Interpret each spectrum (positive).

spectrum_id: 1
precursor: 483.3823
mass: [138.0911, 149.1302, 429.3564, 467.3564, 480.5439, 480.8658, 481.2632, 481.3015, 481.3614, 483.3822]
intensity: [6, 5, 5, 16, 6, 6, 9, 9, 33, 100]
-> No confident match or formula. Elutes at 7.5 min.

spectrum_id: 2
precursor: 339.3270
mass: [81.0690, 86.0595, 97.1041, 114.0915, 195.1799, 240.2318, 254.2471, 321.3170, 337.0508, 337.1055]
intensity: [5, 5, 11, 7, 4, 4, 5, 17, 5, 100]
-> Tentative composition C22H43O2+. Much of the strong signal is not assigned to this ion. Elutes at 7.5 min.

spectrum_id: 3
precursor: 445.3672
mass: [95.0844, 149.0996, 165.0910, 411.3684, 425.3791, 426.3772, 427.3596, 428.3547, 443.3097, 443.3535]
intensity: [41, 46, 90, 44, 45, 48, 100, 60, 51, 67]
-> Composition C29H49O3+; not identified further. Elutes at 7.4 min.

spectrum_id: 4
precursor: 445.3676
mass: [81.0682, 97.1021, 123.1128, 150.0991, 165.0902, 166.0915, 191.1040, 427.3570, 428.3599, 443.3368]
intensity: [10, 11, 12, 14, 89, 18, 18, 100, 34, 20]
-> Tentative composition C29H49O3+. Elutes at 7.4 min.

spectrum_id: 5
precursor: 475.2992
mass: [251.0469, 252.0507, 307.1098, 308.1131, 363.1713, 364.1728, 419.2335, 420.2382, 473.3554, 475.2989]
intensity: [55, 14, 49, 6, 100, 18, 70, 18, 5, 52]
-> Composition C28H44O4P+; not identified further. A better scan would help confirm this. Elutes at 7.5 min.

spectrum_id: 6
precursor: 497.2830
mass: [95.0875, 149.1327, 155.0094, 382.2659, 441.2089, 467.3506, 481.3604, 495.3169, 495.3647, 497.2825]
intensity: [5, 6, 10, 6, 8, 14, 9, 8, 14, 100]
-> Tentative composition C28H43NaO4P+. This ion alone may not settle the call. Elutes at 7.5 min.

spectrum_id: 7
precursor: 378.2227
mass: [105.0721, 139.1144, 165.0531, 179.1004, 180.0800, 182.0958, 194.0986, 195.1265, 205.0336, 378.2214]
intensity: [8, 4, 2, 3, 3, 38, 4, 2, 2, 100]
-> Composition C28H28N+; not identified further. A better scan would help confirm this. Elutes at 7.5 min.

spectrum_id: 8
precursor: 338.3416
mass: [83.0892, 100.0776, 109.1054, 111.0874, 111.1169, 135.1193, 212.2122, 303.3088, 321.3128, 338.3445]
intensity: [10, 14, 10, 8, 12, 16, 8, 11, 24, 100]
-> Composition C22H44NO+; not identified further. Elutes at 7.7 min.

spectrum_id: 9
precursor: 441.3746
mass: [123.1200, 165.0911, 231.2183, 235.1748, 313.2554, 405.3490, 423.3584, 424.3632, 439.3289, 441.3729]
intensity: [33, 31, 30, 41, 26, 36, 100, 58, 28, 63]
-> Composition C30H49O2+; not identified further. A better scan would help confirm this. Elutes at 7.5 min.

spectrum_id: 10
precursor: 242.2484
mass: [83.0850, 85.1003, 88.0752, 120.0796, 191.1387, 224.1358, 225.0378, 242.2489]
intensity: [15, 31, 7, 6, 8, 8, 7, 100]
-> Low-mass fragments fit 88.0752 C4H10NO+, 83.0850 C6H11+. Elutes at 7.5 min.

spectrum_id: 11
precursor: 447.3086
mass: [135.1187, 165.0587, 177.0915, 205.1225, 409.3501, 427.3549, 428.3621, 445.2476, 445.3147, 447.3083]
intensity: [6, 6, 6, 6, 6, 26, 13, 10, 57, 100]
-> Unassigned. Elutes at 7.7 min.

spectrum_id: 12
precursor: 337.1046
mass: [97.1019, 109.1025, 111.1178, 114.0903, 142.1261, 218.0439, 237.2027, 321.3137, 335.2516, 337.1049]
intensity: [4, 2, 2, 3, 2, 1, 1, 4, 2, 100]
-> Tentative composition C18H18NaO5+. The call may need more than this one scan. Elutes at 7.6 min.

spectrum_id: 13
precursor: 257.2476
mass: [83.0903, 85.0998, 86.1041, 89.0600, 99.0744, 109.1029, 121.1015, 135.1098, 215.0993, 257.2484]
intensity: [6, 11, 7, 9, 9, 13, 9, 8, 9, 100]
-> Composition C16H33O2+; not identified further. A better scan would help confirm this. Elutes at 7.6 min.

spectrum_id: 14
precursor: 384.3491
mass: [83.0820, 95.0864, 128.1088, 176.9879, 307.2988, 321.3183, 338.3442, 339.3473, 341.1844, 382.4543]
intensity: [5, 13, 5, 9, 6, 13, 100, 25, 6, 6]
ann: [null, "C7H11+", null, null, null, "C22H41O+ loss of CH5NO2", "C22H44NO+ loss of CH2O2", null, null, null]
-> Likely formula C23H45NO3 ([M+H]+, ion C23H46NO3+). Estimated probability 0.79. Elutes at 7.7 min.

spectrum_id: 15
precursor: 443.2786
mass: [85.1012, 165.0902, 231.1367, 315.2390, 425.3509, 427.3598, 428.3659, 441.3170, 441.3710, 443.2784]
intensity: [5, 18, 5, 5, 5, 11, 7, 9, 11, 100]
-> Low-mass fragments fit 85.1012 C6H13+. Elutes at 7.6 min.

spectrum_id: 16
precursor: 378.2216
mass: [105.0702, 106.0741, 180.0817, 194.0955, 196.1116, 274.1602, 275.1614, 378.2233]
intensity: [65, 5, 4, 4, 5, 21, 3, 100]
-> Low-mass fragments fit 105.0702 C8H9+. Formula candidates: C20H32N3O2S+ 0.20; C18H37NO3PS+ 0.08. Elutes at 7.6 min.

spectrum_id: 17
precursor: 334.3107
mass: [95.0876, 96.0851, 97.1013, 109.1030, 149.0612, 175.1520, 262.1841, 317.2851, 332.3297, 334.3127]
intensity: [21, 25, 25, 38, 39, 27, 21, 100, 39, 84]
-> Composition C22H40NO+; not identified further. Much of the strong signal is not assigned to this ion. Elutes at 7.6 min.

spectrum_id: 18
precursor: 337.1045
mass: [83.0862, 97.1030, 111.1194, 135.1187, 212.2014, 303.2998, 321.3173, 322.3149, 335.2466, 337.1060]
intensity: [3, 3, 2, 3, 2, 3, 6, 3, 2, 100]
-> Tentative composition C18H18NaO5+. The call may need more than this one scan. Elutes at 7.6 min.

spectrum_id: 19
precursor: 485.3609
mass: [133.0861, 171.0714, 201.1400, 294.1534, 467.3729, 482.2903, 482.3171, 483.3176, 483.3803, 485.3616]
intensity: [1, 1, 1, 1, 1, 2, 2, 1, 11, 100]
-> Composition C29H50NaO4+; not identified further. This ion alone may not settle the call. Elutes at 7.4 min.

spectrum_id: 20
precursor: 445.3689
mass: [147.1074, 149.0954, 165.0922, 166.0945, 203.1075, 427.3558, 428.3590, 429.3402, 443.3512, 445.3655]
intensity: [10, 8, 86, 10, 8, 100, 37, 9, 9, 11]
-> Composition C29H49O3+; not identified further. A better scan would help confirm this. Elutes at 7.4 min.

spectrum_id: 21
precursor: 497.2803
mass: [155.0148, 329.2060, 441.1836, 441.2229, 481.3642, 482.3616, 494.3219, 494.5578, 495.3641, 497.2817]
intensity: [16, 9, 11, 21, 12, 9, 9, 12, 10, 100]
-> Composition C28H43NaO4P+; not identified further. This ion alone may not settle the call. Elutes at 7.5 min.

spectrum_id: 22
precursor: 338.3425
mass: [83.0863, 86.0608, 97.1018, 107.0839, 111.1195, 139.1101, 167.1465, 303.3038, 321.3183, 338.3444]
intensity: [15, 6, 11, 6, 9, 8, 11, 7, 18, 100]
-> Probably FA 22:1 amide, C22H43NO, as [M+H]+. Elutes at 7.6 min.

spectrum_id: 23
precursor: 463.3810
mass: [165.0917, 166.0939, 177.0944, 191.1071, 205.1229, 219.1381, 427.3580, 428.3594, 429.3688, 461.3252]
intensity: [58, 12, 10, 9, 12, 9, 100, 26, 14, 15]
ann: ["C10H13O2+", null, null, "C12H15O2+", "C13H17O2+", "C14H19O2+", "C29H47O2+ loss of 2 H2O", null, null, null]
-> Tentative composition C29H51O4+. This ion alone may not settle the call. Estimated probability 0.52. Elutes at 7.4 min.

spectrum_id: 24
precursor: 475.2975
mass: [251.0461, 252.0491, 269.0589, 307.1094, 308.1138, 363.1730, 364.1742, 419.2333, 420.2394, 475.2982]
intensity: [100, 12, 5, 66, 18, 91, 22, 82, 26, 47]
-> Composition C28H44O4P+; not identified further. A better scan would help confirm this. Elutes at 7.5 min.

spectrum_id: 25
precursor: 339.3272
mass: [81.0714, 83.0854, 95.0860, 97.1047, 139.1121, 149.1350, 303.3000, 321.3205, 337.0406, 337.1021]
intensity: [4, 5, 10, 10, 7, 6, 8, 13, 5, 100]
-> Tentative composition C22H43O2+. Elutes at 7.6 min.

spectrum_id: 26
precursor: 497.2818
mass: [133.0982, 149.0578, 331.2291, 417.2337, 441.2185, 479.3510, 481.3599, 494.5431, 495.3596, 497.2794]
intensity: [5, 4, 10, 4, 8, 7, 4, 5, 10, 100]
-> Composition C28H43NaO4P+; not identified further. This ion alone may not settle the call. Elutes at 7.5 min.

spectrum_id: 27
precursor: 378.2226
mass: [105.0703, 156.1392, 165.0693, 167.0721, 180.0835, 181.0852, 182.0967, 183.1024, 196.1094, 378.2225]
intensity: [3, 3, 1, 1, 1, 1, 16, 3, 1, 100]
ann: ["C8H9+", null, null, null, null, null, "C13H12N+", null, null, "precursor"]
-> Likely formula C28H27N ([M+H]+, ion C28H28N+). A better scan would help confirm this. Estimated probability 0.92. Elutes at 7.5 min.
Possible structures for C28H27N [M+H]+ (probability): 27% 4-(1-phenylethyl)-N-[4-(1-phenylethyl)phenyl]aniline, CC(c1ccccc1)c1ccc(Nc2ccc(C(C)c3ccccc3)cc2)cc1; 10% 2-(1-phenylethyl)-N-[2-(1-phenylethyl)phenyl]aniline, CC(c1ccccc1)c1ccccc1Nc1ccccc1C(C)c1ccccc1; 5% 3-(1-phenylethyl)-N-[3-(1-phenylethyl)phenyl]aniline, CC(c1ccccc1)c1cccc(Nc2cccc(C(C)c3ccccc3)c2)c1; 58% other

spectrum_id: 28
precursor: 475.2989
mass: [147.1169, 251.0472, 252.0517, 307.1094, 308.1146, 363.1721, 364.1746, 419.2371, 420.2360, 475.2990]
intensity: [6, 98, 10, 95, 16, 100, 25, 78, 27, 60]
ann: ["C11H15+", "C12H12O4P+", null, "C16H20O4P+", null, "C20H28O4P+", null, "C24H36O4P+ loss of C4H8", null, "precursor"]
-> Likely formula C28H43O4P ([M+H]+, ion C28H44O4P+). Estimated probability 0.88. Elutes at 7.5 min.
Possible structures for C28H43O4P [M+H]+ (probability): 30% bis(2,4-ditert-butylphenyl) hydrogen phosphate, CC(C)(C)c1ccc(OP(=O)(O)Oc2ccc(C(C)(C)C)cc2C(C)(C)C)c(C(C)(C)C)c1; 7% bis(2,6-ditert-butylphenyl) hydrogen phosphate, CC(C)(C)c1cccc(C(C)(C)C)c1OP(=O)(O)Oc1c(C(C)(C)C)cccc1C(C)(C)C; 4% CC(C)(C)CC(C)(C)c1ccc(OP(=O)(O)Oc2ccc(C(C)(C)CC(C)(C)C)cc2)cc1; 3% bis(3,5-ditert-butylphenyl) hydrogen phosphate, CC(C)(C)c1cc(OP(=O)(O)Oc2cc(C(C)(C)C)cc(C(C)(C)C)c2)cc(C(C)(C)C)c1; 56% other

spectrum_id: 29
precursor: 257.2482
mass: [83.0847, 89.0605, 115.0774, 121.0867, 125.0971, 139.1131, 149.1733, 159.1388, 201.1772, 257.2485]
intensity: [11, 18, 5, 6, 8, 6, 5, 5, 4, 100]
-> Composition C16H33O2+; not identified further. Elutes at 7.6 min.

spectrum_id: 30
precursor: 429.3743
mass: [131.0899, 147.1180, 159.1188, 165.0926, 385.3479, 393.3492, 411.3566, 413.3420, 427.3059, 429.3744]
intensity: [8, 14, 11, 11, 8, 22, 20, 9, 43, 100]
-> Tentative composition C29H49O2+. Elutes at 7.5 min.

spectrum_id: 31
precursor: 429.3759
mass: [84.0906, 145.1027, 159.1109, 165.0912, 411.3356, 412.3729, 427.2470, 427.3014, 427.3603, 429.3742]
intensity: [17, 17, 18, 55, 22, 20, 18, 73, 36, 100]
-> Low-mass fragments fit 145.1027 C11H13+. Elutes at 7.5 min.

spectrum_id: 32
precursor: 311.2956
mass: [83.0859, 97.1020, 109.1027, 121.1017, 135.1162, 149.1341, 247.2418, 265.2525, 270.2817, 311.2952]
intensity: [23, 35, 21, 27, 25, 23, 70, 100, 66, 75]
ann: ["C6H11+", "C7H13+", null, "C9H13+", null, "C11H17+", "C18H31+ loss of C2H8O2", "C18H33O+ loss of C2H6O", null, "precursor"]
-> Likely formula C20H38O2 ([M+H]+, ion C20H39O2+). Estimated probability 0.89. Elutes at 7.6 min.

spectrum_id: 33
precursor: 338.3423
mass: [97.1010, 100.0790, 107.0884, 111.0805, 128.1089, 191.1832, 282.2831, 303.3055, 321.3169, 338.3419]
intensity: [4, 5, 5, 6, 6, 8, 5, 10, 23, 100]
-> Probably FA 22:1 amide, C22H43NO, as [M+H]+. Elutes at 7.7 min.

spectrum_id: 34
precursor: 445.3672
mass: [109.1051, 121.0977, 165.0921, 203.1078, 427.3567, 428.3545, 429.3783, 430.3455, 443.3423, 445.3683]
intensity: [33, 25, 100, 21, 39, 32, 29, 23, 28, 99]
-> Tentative composition C29H49O3+. Elutes at 7.6 min.

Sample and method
Mass spectrometer: maXis
Sample: run type: blank
Dataset: Danone fermentation study
